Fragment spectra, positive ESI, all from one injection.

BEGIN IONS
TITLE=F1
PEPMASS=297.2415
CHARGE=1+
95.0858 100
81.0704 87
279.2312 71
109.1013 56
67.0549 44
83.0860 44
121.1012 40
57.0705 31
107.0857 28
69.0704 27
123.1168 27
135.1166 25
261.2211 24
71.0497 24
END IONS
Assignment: The ion is C18H33O3+. This scan alone may not settle the call. Retention time: 286 s.
Assigned peaks: m/z 57.0705 C4H9+ | m/z 67.0549 C5H7+ | m/z 69.0704 C5H9+ | m/z 71.0497 C4H7O+ | m/z 81.0704 C6H9+ | m/z 83.0860 C6H11+ | m/z 95.0858 C7H11+ | m/z 107.0857 C8H11+ | m/z 109.1013 C8H13+ | m/z 121.1012 C9H13+ | m/z 123.1168 C9H15+ | m/z 135.1166 C10H15+ | m/z 261.2211 C18H29O+ loss of 2 H2O

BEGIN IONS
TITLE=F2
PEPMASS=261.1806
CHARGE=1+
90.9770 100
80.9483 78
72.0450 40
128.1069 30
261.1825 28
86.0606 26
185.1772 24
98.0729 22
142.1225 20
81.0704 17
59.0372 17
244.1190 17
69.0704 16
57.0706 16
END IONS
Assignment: Tentative composition C12H25N2O4+. This ion alone may not settle the call. Retention time: 286 s.
Assigned peaks: m/z 57.0706 C4H9+ | m/z 69.0704 C5H9+ | m/z 72.0450 C3H6NO+ | m/z 81.0704 C6H9+ | m/z 86.0606 C4H8NO+ | m/z 128.1069 C7H14NO+ | m/z 142.1225 C8H16NO+ | m/z 261.1825 precursor

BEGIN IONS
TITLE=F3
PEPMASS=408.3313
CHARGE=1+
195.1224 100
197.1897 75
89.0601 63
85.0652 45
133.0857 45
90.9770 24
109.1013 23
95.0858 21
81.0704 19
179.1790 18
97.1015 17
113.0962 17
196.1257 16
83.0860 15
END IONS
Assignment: Ion C21H46NO6+, likely [M+NH4]+ of C21H42O6; structure open. This scan alone may not settle the call. Retention time: 287 s.
Assigned peaks: m/z 81.0704 C6H9+ | m/z 83.0860 C6H11+ | m/z 85.0652 C5H9O+ | m/z 95.0858 C7H11+ | m/z 97.1015 C7H13+ | m/z 109.1013 C8H13+ | m/z 113.0962 C7H13O+ | m/z 179.1790 C13H23+ | m/z 195.1224 C8H19O5+ | m/z 197.1897 C13H25O+

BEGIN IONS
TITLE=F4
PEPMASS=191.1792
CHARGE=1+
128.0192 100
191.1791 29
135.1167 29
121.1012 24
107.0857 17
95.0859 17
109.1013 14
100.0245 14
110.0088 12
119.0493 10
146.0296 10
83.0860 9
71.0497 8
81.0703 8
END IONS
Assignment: Tentative composition C14H23+. Retention time: 287 s.

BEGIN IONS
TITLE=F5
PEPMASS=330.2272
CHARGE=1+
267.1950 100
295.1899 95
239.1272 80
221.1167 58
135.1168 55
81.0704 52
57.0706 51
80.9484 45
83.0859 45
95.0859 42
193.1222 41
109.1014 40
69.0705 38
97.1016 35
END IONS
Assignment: Ion C17H32NO5+, likely [M+NH4]+ of C17H28O5; structure open. Retention time: 288 s.
Assigned peaks: m/z 57.0706 C4H9+ | m/z 69.0705 C5H9+ | m/z 81.0704 C6H9+ | m/z 83.0859 C6H11+ | m/z 95.0859 C7H11+ | m/z 97.1016 C7H13+ | m/z 109.1014 C8H13+ | m/z 135.1168 C10H15+ | m/z 267.1950 C16H27O3+ loss of CH5NO2
Ranked candidates for C17H28O5 [M+NH4]+: 4-dodecanoyl-3-hydroxy-2-(hydroxymethyl)-2H-furan-5-one, CCCCCCCCCCCC(=O)C1=C(O)C(CO)OC1=O, p=19% | none of these, p=81%

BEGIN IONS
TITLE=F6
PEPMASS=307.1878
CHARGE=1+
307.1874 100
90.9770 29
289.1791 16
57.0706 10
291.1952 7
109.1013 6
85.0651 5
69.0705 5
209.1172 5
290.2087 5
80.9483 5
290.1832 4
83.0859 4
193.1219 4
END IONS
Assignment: The ion is C16H28NaO4+. This ion alone may not settle the call. Retention time: 290 s.

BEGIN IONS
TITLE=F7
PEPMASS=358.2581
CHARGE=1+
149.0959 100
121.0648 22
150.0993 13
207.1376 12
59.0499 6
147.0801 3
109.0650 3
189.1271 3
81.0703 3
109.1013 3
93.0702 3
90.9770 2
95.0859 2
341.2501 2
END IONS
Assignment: Tentative composition C19H36NO5+. This ion alone may not settle the call. Retention time: 291 s.
Assigned peaks: m/z 59.0499 C3H7O+ | m/z 121.0648 C8H9O+ | m/z 149.0959 C10H13O+

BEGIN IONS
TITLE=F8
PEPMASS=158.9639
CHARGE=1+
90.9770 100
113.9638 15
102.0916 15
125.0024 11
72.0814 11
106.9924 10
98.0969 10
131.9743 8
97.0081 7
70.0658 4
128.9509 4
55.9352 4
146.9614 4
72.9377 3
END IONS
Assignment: Likely inorganic or metal-containing ion. This scan alone may not settle the call. Retention time: 292 s.

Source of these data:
Acquired on: Q Exactive
This injection: run type: blank
Title: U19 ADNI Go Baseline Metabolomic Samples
Keywords: plasma
